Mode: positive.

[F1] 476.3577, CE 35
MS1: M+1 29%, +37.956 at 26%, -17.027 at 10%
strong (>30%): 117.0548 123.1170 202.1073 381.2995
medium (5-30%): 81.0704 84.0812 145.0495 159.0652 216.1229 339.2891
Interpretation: The ion is C25H50NO7+. Elutes at 1.8 min.
Peak formulas, by exact mass: 81.0704: C6H9+; 117.0548: C5H9O3+; 123.1170: C9H15+; 145.0495: C6H9O4+; 159.0652: C7H11O4+; 202.1073: C9H16NO4+; 216.1229: C10H18NO4+; 339.2891: C21H39O3+

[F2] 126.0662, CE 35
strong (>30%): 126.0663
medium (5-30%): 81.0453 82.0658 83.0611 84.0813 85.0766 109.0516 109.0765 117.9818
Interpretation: The ion is C5H8N3O+. A better scan would help confirm this. The spectrum may be mixed. Elutes at 1.5 min.

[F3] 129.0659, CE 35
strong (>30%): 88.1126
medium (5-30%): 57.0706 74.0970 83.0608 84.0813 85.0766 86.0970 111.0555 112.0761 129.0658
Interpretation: Ion formula probably C5H9N2O2+. The spectrum may be mixed. Elutes at 1.5 min.

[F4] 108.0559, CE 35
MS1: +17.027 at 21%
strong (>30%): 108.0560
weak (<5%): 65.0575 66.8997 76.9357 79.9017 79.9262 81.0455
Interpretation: Ion formula probably C5H6N3+. Another ion of the same compound would help confirm this. Elutes at 1.5 min.

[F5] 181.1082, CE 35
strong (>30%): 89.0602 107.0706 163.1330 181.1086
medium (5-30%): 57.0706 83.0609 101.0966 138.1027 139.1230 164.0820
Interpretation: The ion is C8H13N4O+. A better scan would help confirm this. The spectrum may be mixed. Elutes at 0.8 min.
Peak formulas, by exact mass: 57.0706: C4H9+; 83.0609: C4H7N2+; 138.1027: C7H12N3+; 164.0820: C8H10N3O+; 181.1086: C8H13N4O+ (precursor)

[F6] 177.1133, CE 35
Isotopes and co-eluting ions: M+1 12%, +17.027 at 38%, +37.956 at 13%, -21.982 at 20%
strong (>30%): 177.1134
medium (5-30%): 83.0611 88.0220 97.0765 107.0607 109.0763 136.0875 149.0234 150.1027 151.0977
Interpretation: Ion formula probably C9H13N4+. This spectrum alone may not be enough to confirm it. Elutes at 1.4 min.
Peak formulas, by exact mass: 83.0611: C4H7N2+; 97.0765: C5H9N2+; 107.0607: C6H7N2+; 109.0763: C6H9N2+; 136.0875: C7H10N3+; 150.1027: C8H12N3+; 151.0977: C7H11N4+; 177.1134: C9H13N4+ (precursor)

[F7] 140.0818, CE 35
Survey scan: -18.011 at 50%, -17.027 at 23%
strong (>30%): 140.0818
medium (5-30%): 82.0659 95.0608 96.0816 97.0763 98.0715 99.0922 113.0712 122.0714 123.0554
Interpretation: Tentatively 4-Amino-5-hydroxymethyl-2-methylpyrimidine, Cc1ncc(CO)c(=N)[nH]1 (C6H9N3O, [M+H]+). Elutes at 1.5 min.
Peak formulas, by exact mass: 82.0659: C5H8N+; 95.0608: C5H7N2+; 97.0763: C5H9N2+; 98.0715: C4H8N3+; 113.0712: C5H9N2O+; 122.0714: C6H8N3+; 123.0554: C6H7N2O+; 140.0818: C6H10N3O+ (precursor)
Ranked candidates for C6H9N3O [M+H]+: 4-Amino-5-hydroxymethyl-2-methylpyrimidine, Cc1ncc(CO)c(=N)[nH]1 0.59; something else 0.41

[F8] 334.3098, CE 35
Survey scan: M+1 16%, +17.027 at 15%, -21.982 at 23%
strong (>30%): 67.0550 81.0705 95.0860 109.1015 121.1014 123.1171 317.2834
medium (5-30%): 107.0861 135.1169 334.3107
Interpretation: The ion is C22H40NO+. Elutes at 0.9 min.
Peak formulas, by exact mass: 67.0550: C5H7+; 81.0705: C6H9+; 95.0860: C7H11+; 107.0861: C8H11+; 109.1015: C8H13+; 121.1014: C9H13+; 123.1171: C9H15+; 135.1169: C10H15+; 334.3107: C22H40NO+ (precursor)

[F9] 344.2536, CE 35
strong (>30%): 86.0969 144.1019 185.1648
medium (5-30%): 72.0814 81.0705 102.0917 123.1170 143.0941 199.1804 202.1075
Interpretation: Ion C17H34N3O4+, likely [M+H]+ of C17H33N3O4; structure open. A better scan would help confirm this. The spectrum may be mixed. Elutes at 2.0 min.
Peak formulas, by exact mass: 72.0814: C4H10N+; 81.0705: C6H9+; 86.0969: C5H12N+; 102.0917: C5H12NO+; 123.1170: C9H15+; 144.1019: C7H14NO2+; 185.1648: C10H21N2O+; 199.1804: C11H23N2O+; 202.1075: C9H16NO4+

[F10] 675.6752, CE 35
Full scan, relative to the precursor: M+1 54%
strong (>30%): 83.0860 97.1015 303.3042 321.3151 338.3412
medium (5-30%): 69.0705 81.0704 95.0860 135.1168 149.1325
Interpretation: The ion is C44H87N2O2+. Class: Fatty Acyls. Elutes at 1.4 min.
Peak formulas, by exact mass: 69.0705: C5H9+; 81.0704: C6H9+; 83.0860: C6H11+; 95.0860: C7H11+; 97.1015: C7H13+; 135.1168: C10H15+; 149.1325: C11H17+; 321.3151: C22H41O+

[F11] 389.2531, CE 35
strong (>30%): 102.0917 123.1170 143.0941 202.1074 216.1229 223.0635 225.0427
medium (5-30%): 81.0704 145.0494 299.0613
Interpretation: Reads as multiply charged ion. Another ion of the same compound would help confirm this. Elutes at 1.6 min.

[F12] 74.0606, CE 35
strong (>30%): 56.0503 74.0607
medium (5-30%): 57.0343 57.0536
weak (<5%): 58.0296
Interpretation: The ion is C3H8NO+. The spectrum may be mixed. Elutes at 1.4 min.
Peak formulas, by exact mass: 56.0503: C3H6N+; 57.0343: C3H5O+; 74.0607: C3H8NO+ (precursor)
Ranked candidates for C3H7NO [M+H]+: N-Methylacetamide, CNC(C)=O 0.17; Acetone oxime, CC(C)=NO 0.07; 3-methylaziridin-2-ol, CC1NC1O 0.04; Oxazolidine, C1COCN1 0.03; something else 0.69

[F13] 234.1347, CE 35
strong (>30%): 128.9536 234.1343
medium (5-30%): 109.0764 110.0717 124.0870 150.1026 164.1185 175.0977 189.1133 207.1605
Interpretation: Ion formula probably C11H16N5O+. This spectrum alone may not be enough to confirm it. Some main peaks are unassigned, so the spectrum may be mixed. The spectrum may be mixed. Elutes at 0.7 min.

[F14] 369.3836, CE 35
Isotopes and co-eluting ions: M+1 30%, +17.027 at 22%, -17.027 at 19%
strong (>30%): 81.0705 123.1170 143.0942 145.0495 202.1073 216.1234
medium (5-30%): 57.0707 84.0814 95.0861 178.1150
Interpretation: By mass alone: 123.1170 C9H15+, 95.0861 C7H11+, 84.0814 C5H10N+, 81.0705 C6H9+. Possible markers: 84.0814 (lysine or pipecolate immonium). Formula: undetermined. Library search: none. Elutes at 1.5 min.

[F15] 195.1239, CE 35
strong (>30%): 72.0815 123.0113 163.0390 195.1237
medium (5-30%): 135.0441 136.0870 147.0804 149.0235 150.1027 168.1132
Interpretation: Ion formula probably C9H15N4O+. The spectrum may be mixed. Elutes at 1.4 min.
Peak formulas, by exact mass: 72.0815: C4H10N+; 136.0870: C7H10N3+; 147.0804: C8H9N3+•; 150.1027: C8H12N3+; 168.1132: C8H14N3O+; 195.1237: C9H15N4O+ (precursor)

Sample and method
Species: Bacteroides thetaiotaomicron
Mass spectrometer: Thermo Q-Exactive HF
Strain: ATCC 29148
Method: HILIC-HRMS
Material: microbial cells
Treatment: 13C-labelled inulin tracer
Time: 24 h
Dataset: Investigation of polyamine biosynthesis and metabolism in gut microbiome by stale isotope resolved metabolomics
Accession: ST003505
